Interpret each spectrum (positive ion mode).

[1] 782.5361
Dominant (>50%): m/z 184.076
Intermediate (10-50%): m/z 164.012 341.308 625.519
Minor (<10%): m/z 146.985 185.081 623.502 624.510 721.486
Tentative composition C43H77NO9P+. This ion alone may not settle the call. (p = 0.51). Observed at 8.5 min.
Fragment ions: m/z 146.985 C4H4O4P+; m/z 164.012 C4H7NO4P+; m/z 341.308 C21H41O3+; m/z 721.486 C41H70O8P+ loss of C2H7NO

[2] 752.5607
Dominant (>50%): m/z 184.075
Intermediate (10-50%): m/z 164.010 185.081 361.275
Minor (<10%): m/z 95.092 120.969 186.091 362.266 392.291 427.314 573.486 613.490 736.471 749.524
Tentative composition C43H79NO7P+. (p = 0.66). Observed at 7.9 min.
Fragment ions: m/z 120.969 C2H2O4P+; m/z 164.010 C4H7NO4P+; m/z 186.091 C5H17NO4P+; m/z 361.275 C23H37O3+; m/z 392.291 C20H43NO4P+

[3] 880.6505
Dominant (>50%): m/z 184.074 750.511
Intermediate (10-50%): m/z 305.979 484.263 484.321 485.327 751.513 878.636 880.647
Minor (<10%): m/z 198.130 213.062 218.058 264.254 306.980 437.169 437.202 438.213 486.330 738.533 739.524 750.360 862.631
Unknown. Observed at 8.5 min.

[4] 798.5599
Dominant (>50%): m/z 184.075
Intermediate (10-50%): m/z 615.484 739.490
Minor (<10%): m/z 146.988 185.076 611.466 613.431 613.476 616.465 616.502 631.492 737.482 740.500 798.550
Ion C44H81NO9P+, likely [M+H]+ of C44H80NO9P; structure open. (p = 0.80). Observed at 8.9 min.
Fragment ions: m/z 184.075 C5H15NO4P+; m/z 611.466 C32H68O8P+; m/z 739.490 C41H72O9P+ loss of C3H9N

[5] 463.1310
Dominant (>50%): m/z 225.043 299.061
Intermediate (10-50%): m/z 184.075 223.061 224.067 226.042 227.025 227.040 281.048 300.058 301.060
Minor (<10%): m/z 157.106 167.051 207.036 283.031 285.008 298.982 300.020 303.020
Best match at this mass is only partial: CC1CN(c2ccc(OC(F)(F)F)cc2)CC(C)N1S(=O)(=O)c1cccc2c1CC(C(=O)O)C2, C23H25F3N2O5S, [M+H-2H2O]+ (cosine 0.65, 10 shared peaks). Observed at 7.1 min.

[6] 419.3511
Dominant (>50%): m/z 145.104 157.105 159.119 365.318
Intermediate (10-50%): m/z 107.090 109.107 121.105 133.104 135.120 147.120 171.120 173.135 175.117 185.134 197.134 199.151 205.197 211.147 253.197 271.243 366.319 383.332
The ion is C27H47O3+. This ion alone may not settle the call. Observed at 8.1 min.

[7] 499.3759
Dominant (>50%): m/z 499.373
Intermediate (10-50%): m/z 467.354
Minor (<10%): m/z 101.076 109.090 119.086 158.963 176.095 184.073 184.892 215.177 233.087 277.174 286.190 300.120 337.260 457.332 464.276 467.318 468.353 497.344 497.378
Mass differences fit CH4O to 467.354, C3H6 to 457.332. Observed at 8.6 min.

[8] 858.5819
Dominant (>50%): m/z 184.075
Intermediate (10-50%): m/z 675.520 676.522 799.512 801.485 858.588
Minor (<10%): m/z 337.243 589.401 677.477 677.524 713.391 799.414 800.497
Ion C46H85NO11P+, likely [M+H]+ of C46H84NO11P; structure open. This scan alone may not settle the call. (p = 0.74). Observed at 7.3 min.
Fragment ions: m/z 184.075 C5H15NO4P+; m/z 799.512 C43H76O11P+ loss of C3H9N; m/z 858.588 C46H85NO11P+ precursor

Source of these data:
Source given for the study: animalia
Mass spectrometer: maXis
Preparation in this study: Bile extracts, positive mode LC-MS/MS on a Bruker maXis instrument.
Material: bile
Method: positive mode LC-MS/MS, maXis
Dataset: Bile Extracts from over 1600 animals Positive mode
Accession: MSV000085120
